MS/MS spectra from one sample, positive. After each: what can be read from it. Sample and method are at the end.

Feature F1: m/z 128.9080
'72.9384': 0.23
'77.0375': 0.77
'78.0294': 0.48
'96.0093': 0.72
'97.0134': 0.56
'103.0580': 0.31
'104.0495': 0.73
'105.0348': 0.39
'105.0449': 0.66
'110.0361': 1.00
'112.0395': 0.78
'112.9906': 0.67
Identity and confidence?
Not annotated. RT = 0.8 min

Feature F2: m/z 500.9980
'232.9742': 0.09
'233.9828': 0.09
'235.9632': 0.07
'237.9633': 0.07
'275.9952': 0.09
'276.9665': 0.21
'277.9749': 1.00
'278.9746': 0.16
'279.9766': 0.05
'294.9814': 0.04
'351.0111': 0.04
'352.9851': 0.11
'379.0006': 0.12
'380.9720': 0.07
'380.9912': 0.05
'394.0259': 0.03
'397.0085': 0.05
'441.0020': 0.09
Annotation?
Likely inorganic or metal-containing ion. Estimated probability 0.80. RT = 0.7 min

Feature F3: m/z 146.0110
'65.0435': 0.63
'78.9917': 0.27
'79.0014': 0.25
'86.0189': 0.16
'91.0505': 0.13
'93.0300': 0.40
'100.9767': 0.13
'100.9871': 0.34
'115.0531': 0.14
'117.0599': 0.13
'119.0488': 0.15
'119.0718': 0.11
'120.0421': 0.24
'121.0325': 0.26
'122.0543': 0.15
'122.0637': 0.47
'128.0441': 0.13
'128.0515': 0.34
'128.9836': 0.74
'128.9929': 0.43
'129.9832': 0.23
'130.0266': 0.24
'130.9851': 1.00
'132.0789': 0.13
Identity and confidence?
Likely inorganic or metal-containing ion. This scan alone may not settle the call. Estimated probability 0.78. RT = 0.8 min

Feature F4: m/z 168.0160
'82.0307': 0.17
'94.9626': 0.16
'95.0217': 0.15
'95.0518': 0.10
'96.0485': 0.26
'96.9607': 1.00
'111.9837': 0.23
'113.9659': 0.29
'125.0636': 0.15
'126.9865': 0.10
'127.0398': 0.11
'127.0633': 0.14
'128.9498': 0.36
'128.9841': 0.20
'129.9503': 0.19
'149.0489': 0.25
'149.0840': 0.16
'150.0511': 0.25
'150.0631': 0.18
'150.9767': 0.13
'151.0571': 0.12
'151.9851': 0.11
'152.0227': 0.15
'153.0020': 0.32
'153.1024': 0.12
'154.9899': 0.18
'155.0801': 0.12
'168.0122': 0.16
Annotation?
No annotation. RT = 0.7 min

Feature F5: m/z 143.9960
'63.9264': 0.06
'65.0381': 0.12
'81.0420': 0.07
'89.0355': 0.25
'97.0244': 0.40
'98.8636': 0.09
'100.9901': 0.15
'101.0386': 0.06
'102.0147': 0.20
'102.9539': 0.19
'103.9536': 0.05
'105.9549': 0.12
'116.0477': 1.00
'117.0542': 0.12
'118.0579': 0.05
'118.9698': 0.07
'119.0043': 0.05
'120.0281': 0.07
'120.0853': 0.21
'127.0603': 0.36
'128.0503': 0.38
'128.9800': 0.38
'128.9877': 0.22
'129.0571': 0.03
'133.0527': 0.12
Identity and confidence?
Losses from the precursor: HNCO to 100.9901. Small ions: 65.0381 C5H5+. RT = 0.7 min

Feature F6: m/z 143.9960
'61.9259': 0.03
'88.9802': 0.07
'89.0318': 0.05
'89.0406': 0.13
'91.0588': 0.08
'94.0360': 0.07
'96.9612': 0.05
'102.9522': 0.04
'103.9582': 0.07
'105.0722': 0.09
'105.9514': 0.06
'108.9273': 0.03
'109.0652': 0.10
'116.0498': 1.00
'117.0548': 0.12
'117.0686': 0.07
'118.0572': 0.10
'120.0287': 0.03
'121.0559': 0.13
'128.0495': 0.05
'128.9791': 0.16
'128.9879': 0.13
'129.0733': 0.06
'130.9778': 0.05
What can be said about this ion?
Unassigned. RT = 0.7 min

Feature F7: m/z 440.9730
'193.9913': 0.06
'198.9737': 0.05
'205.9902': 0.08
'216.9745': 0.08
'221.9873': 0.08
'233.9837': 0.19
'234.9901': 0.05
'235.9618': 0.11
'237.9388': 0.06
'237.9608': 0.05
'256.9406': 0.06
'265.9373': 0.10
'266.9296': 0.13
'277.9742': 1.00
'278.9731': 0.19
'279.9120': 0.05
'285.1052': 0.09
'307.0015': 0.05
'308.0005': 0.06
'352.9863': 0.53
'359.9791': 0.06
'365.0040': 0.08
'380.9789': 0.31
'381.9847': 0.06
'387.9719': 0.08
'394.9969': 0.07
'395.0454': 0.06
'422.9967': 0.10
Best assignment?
Likely inorganic or metal-containing ion. Estimated probability 0.65. RT = 0.7 min

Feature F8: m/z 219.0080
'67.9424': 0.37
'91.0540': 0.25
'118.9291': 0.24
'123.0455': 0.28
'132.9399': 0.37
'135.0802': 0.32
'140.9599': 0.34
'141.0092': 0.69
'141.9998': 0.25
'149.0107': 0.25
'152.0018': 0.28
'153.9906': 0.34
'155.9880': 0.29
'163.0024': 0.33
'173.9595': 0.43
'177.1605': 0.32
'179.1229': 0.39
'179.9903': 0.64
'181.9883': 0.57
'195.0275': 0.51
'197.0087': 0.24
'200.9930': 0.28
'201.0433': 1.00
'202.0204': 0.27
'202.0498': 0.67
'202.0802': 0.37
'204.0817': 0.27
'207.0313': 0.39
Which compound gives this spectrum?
Losses from the precursor: C6H6 to 140.9599. RT = 0.8 min

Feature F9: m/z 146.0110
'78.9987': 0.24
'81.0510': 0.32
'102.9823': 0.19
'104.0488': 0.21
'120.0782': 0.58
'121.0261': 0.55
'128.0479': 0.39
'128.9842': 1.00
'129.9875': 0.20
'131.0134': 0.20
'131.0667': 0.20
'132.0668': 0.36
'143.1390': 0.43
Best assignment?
Likely inorganic or metal-containing ion. This scan alone may not settle the call. Estimated probability 0.78. RT = 0.8 min

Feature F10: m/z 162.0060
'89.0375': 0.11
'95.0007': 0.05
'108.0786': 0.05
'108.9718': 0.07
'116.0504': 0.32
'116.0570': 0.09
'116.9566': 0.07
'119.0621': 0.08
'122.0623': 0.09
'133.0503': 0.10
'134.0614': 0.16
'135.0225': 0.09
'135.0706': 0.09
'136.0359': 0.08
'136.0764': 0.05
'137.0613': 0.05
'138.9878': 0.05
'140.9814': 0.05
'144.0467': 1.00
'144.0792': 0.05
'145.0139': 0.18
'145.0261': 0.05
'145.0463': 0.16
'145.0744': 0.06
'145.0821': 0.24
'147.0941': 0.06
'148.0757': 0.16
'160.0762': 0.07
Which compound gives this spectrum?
No annotation. RT = 0.8 min

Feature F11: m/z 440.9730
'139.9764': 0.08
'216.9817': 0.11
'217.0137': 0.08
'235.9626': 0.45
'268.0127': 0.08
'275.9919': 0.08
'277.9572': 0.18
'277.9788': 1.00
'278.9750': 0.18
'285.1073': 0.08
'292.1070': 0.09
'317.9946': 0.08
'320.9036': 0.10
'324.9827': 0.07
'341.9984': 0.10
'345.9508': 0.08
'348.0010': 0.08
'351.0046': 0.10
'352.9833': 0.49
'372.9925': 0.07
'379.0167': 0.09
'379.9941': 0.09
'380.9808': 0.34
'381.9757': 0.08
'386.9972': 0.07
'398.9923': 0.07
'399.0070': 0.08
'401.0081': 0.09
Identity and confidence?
Formula candidates: C11H9N2O15S+ 0.08. RT = 0.7 min

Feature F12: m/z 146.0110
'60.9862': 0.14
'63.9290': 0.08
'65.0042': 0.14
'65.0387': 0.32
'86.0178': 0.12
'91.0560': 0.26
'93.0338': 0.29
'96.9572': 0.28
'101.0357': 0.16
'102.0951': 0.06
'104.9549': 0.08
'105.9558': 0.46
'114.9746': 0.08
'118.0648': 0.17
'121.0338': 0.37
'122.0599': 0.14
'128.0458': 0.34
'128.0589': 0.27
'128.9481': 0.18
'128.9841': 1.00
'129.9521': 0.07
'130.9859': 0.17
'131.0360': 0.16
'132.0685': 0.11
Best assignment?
Likely inorganic or metal-containing ion. This scan alone may not settle the call. Estimated probability 0.78. RT = 0.8 min

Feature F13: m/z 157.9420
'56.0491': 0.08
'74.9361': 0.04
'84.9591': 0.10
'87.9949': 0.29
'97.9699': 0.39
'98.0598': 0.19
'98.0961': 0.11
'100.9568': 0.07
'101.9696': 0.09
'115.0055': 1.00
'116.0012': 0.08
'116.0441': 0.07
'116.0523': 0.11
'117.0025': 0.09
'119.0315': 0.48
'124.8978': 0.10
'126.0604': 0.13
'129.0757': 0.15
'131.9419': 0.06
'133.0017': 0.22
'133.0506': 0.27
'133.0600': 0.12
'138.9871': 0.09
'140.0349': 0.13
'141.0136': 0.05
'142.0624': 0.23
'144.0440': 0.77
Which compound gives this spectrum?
No annotation. RT = 0.8 min

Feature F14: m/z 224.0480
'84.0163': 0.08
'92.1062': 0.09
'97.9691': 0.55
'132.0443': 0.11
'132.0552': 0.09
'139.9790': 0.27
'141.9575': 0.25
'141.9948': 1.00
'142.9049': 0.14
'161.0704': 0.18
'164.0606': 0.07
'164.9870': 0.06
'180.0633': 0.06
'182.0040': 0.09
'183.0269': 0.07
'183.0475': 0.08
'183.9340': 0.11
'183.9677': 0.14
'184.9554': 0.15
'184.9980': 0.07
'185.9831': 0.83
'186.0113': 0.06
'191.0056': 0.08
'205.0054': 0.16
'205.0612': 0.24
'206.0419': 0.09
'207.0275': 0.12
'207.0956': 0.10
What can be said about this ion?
Small ions: 132.0552 C7H6N3+. RT = 0.8 min

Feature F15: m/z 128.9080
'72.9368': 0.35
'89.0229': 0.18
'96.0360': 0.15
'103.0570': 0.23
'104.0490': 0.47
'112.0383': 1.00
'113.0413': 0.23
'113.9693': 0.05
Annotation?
Unassigned. RT = 0.8 min

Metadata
Instrument: Xevo TQ MS
Run type: pooled QC
Dataset: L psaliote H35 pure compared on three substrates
Tags: Hyperparasite fungi
MassIVE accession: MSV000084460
